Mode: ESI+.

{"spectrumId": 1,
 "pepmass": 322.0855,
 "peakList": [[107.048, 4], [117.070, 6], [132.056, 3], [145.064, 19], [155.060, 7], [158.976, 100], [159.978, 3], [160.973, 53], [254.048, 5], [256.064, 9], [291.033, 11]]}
Likely metal adduct ion. Retention 291 s.

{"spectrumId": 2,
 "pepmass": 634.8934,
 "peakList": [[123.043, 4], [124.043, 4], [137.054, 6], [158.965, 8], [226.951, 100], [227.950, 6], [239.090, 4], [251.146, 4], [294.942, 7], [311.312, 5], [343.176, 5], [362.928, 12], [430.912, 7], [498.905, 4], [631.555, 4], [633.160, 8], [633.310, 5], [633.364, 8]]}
Likely inorganic or metal-containing ion. Retention 677 s.

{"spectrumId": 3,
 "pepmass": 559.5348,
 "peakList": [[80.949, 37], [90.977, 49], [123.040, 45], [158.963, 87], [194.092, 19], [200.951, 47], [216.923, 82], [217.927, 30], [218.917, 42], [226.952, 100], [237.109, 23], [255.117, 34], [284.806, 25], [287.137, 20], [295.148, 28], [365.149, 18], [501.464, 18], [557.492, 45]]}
Likely inorganic or metal-containing ion. This scan alone may not settle the call. Retention 651 s.

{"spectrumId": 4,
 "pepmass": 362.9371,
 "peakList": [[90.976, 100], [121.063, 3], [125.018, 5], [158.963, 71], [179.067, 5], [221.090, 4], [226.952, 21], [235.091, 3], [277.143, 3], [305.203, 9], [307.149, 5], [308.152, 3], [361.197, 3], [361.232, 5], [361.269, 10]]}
Likely inorganic or metal-containing ion. Retention 673 s.

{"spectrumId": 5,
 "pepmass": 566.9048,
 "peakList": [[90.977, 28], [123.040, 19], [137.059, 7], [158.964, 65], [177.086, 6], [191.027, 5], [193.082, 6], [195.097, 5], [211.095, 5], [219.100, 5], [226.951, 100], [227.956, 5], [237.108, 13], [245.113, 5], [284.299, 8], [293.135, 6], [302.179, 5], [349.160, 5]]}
Likely inorganic or metal-containing ion. Retention 674 s.

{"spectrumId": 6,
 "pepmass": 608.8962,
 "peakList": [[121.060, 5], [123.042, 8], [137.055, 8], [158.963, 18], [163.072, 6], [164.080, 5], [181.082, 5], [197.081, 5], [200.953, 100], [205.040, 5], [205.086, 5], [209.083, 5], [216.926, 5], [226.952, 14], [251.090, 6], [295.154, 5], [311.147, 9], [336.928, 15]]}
Likely inorganic or metal-containing ion. Retention 668 s.

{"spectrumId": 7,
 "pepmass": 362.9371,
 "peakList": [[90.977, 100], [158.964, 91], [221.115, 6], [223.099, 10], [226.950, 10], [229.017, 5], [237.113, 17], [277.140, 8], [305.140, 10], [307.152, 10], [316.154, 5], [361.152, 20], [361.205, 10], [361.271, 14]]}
Likely inorganic or metal-containing ion. This scan alone may not settle the call. Retention 640 s.

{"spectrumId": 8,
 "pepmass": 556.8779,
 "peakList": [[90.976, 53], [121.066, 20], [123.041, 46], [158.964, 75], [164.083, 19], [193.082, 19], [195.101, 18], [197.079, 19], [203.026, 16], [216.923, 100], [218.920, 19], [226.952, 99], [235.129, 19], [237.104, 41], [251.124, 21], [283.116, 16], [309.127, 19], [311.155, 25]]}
Likely inorganic or metal-containing ion. This scan alone may not settle the call. Retention 653 s.

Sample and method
Sample origin: Homo sapiens
Acquired on: maXis
Preparation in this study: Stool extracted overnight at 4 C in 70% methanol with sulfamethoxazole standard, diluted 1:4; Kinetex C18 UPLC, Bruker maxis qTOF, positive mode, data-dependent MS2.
Clinical group: inflammatory bowel disease
Material: feces
Title: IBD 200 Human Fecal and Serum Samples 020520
Tags: human, fecal, IBD
MassIVE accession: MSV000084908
